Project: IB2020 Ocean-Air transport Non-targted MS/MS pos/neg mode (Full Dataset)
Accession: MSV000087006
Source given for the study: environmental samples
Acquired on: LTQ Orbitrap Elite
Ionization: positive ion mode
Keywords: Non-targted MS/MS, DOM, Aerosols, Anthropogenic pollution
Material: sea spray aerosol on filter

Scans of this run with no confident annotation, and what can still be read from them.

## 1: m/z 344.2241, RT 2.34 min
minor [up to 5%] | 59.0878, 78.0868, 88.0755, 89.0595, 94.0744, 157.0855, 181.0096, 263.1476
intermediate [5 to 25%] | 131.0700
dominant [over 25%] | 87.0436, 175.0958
Small ions: 131.0700 C6H11O3+, 87.0436 C4H7O2+.

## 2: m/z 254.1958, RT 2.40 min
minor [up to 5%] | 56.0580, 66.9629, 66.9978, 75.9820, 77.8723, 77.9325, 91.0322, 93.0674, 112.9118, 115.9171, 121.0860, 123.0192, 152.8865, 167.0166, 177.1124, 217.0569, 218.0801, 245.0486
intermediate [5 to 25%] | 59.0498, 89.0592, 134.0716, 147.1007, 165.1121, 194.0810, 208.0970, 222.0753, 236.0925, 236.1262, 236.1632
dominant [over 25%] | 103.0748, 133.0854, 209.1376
Ion C11H28NO5+, likely [M+NH4]+ of C11H24O5; structure open. Class: Organooxygen compounds. (p = 0.81).
Fragment ions: 59.0498 C3H7O+; 89.0592 C4H9O2+; 103.0748 C5H11O2+; 133.0854 C6H13O3+; 165.1121 C7H17O4+ (C4H11NO lost); 177.1124 C8H17O4+ (C3H11NO lost); 209.1376 C9H21O5+ (C2H7N lost)
Structure candidates for C11H24O5 [M+NH4]+, most likely first: 0.15 1-[2-[2-(2-ethoxyethoxy)ethoxy]ethoxy]-2-methoxyethane, CCOCCOCCOCCOCCOC; 0.85 other

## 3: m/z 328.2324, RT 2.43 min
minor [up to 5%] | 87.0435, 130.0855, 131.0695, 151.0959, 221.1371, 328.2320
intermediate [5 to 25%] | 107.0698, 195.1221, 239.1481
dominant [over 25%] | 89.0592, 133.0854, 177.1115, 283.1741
[M+NH4]+ of C14H30O7; best candidate, uncertain: CCOCCOCCOCCOCCOCCOCCO. (p = 0.63).
Fragment ions: 89.0592 C4H9O2+; 107.0698 C4H11O3+; 133.0854 C6H13O3+; 151.0959 C6H15O4+; 177.1115 C8H17O4+; 195.1221 C8H19O5+; 239.1481 C10H23O6+ (C4H11NO lost); 283.1741 C12H27O7+ (C2H7N lost); 328.2320 C14H34NO7+ precursor
Structure candidates for C14H30O7 [M+NH4]+, most likely first: 0.63 CCOCCOCCOCCOCCOCCOCCO; 0.37 other

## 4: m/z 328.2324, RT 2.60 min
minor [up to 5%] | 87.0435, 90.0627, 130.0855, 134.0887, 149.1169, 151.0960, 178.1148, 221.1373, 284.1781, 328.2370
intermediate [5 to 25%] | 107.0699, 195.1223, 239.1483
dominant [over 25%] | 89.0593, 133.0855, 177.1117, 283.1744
[M+NH4]+ of C14H30O7; best candidate, uncertain: CCOCCOCCOCCOCCOCCOCCO. Class: Organooxygen compounds. (p = 0.63).
Fragment ions: 89.0593 C4H9O2+; 107.0699 C4H11O3+; 133.0855 C6H13O3+; 151.0960 C6H15O4+; 177.1117 C8H17O4+; 195.1223 C8H19O5+; 239.1483 C10H23O6+ (C4H11NO lost); 283.1744 C12H27O7+ (C2H7N lost)
Structure candidates for C14H30O7 [M+NH4]+, most likely first: 0.63 CCOCCOCCOCCOCCOCCOCCO; 0.37 other

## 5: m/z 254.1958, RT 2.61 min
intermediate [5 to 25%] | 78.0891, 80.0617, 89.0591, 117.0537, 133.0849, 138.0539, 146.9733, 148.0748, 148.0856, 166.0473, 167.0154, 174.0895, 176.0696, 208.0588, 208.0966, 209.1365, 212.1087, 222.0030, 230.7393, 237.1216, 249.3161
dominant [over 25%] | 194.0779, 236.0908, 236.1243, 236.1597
Tentative composition C11H28NO5+. This scan alone may not settle the call.

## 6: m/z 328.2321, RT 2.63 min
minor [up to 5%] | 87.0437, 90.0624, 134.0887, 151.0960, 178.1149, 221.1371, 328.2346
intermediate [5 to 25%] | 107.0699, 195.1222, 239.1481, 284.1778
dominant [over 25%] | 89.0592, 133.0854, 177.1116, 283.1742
[M+NH4]+ of C14H30O7; best candidate, uncertain: CCOCCOCCOCCOCCOCCOCCO. Class: Organooxygen compounds. (p = 0.63).
Fragment ions: 89.0592 C4H9O2+; 107.0699 C4H11O3+; 133.0854 C6H13O3+; 177.1116 C8H17O4+; 195.1222 C8H19O5+; 239.1481 C10H23O6+ (C4H11NO lost); 283.1742 C12H27O7+ (C2H7N lost); 328.2346 C14H34NO7+ precursor
Structure candidates for C14H30O7 [M+NH4]+, most likely first: 0.63 CCOCCOCCOCCOCCOCCOCCO; 0.37 other

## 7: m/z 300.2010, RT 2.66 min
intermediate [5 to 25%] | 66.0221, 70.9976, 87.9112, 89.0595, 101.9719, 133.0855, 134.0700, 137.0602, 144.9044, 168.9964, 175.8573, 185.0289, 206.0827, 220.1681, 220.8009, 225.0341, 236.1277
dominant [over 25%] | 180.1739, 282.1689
Tentative composition C12H30NO7+. This scan alone may not settle the call.

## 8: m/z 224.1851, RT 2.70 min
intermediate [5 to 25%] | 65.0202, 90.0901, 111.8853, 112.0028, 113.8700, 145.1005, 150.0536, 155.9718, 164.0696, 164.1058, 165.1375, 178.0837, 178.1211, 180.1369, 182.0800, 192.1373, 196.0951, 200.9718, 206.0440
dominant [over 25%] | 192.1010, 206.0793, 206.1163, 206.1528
Unknown.

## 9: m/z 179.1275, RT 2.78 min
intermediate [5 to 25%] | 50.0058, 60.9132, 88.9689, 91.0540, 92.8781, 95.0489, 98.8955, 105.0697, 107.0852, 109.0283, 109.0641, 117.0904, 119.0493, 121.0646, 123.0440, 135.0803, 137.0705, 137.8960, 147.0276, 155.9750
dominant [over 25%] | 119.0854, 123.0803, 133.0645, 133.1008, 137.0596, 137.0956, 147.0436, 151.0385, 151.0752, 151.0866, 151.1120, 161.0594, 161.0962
Composition C8H19O4+; not identified further. This scan alone may not settle the call.

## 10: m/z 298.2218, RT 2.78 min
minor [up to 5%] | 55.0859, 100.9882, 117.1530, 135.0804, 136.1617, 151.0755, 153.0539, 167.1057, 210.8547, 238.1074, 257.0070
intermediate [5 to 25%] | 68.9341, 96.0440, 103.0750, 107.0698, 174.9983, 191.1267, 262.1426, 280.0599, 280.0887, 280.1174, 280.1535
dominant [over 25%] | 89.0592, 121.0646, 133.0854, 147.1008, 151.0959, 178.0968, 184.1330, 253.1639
Tentative composition C13H32NO6+. This scan alone may not settle the call. (p = 0.89).
Fragment ions: 89.0592 C4H9O2+; 103.0750 C5H11O2+; 107.0698 C4H11O3+; 121.0646 C8H9O+; 133.0854 C6H13O3+; 135.0804 C9H11O+; 147.1008 C7H15O3+; 151.0755 C9H11O2+; 151.0959 C6H15O4+; 167.1057 C10H15O2+; 184.1330 C10H18NO2+; 253.1639 C11H25O6+ (C2H7N lost)

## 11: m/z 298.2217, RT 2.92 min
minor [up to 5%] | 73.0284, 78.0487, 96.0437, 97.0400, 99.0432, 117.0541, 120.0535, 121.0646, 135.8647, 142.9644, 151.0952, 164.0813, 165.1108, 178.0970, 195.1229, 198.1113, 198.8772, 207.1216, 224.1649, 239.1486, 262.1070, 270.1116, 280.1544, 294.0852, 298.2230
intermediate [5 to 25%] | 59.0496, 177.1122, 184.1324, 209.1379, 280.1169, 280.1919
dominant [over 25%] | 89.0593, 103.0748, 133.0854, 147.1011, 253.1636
Ion C13H32NO6+, likely [M+NH4]+ of C13H28O6; structure open. (p = 0.90).
Fragment ions: 59.0496 C3H7O+; 89.0593 C4H9O2+; 103.0748 C5H11O2+; 117.0541 C5H9O3+; 133.0854 C6H13O3+; 147.1011 C7H15O3+; 165.1108 C7H17O4+; 184.1324 C10H18NO2+; 209.1379 C9H21O5+ (C4H11NO lost); 253.1636 C11H25O6+ (C2H7N lost); 298.2230 C13H32NO6+ precursor

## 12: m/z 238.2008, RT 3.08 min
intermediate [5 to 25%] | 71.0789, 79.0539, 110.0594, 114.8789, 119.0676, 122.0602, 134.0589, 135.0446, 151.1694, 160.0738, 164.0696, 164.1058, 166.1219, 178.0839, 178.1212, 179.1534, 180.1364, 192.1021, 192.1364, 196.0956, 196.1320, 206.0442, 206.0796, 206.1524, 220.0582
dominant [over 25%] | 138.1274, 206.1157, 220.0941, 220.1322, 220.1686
Unknown.

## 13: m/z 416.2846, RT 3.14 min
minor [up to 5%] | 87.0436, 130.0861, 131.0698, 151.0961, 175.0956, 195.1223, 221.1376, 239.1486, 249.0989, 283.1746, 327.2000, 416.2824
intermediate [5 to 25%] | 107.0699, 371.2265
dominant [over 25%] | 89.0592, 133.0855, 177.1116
Ion C18H42NO9+, likely [M+NH4]+ of C18H38O9; structure open. Class: Organooxygen compounds. (p = 0.84).
Fragment ions: 89.0592 C4H9O2+; 107.0699 C4H11O3+; 133.0855 C6H13O3+; 177.1116 C8H17O4+; 283.1746 C12H27O7+; 327.2000 C14H31O8+ (C4H11NO lost); 371.2265 C16H35O9+ (C2H7N lost); 416.2824 C18H42NO9+ precursor
Structure candidates for C18H38O9 [M+NH4]+, most likely first: 0.41 3,6,9,12,15,18,21,24-octaoxahexacosan-1-ol, CCOCCOCCOCCOCCOCCOCCOCCOCCO; 0.59 other

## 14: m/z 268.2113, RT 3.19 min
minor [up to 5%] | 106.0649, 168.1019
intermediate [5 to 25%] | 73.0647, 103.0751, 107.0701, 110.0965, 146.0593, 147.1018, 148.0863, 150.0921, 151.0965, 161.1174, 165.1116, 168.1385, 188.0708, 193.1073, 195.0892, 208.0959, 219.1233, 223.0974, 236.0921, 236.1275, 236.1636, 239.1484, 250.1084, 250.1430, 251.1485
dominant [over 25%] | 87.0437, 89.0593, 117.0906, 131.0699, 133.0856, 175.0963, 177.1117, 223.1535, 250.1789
Ion C12H30NO5+, likely [M+NH4]+ of C12H26O5; structure open. (p = 0.80).
Fragment ions: 73.0647 C4H9O+; 87.0437 C4H7O2+; 89.0593 C4H9O2+; 103.0751 C5H11O2+; 107.0701 C4H11O3+; 117.0906 C6H13O2+; 131.0699 C6H11O3+; 133.0856 C6H13O3+; 147.1018 C7H15O3+; 151.0965 C6H15O4+; 165.1116 C7H17O4+; 168.1385 C10H18NO+; 223.1535 C10H23O5+ (C2H7N lost)

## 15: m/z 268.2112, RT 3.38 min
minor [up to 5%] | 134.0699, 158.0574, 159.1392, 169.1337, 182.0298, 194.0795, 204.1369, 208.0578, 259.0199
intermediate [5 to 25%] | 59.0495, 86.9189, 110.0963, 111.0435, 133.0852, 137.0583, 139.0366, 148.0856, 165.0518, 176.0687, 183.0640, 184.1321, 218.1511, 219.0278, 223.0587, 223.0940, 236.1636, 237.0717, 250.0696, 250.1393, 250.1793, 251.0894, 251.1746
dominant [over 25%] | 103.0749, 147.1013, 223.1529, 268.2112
Ion C12H30NO5+, likely [M+NH4]+ of C12H26O5; structure open. This scan alone may not settle the call. (p = 0.85).
Fragment ions: 59.0495 C3H7O+; 103.0749 C5H11O2+; 111.0435 C6H7O2+; 133.0852 C6H13O3+; 147.1013 C7H15O3+; 184.1321 C10H18NO2+ (C2H12O3 lost); 223.1529 C10H23O5+ (C2H7N lost); 268.2112 C12H30NO5+ precursor

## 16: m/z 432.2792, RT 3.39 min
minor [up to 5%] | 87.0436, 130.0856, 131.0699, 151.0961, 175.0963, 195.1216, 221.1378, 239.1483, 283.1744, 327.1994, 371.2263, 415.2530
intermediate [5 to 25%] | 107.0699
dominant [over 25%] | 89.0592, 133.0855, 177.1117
Likely Nonaethylene glycol, OCCOCCOCCOCCOCCOCCOCCOCCOCCO (C18H38O10, [M+NH4]+). (p = 0.88).
Fragment ions: 87.0436 C4H7O2+; 89.0592 C4H9O2+ (piece *CCOCCO); 107.0699 C4H11O3+ (piece *OCCOCCO); 133.0855 C6H13O3+ (piece *CCOCCOCCO); 177.1117 C8H17O4+ (piece *CCOCCOCCOCCO); 415.2530 C18H39O10+ (NH3 lost)
Structure candidates for C18H38O10 [M+NH4]+, most likely first: 0.88 Nonaethylene glycol, OCCOCCOCCOCCOCCOCCOCCOCCOCCO; 0.12 other
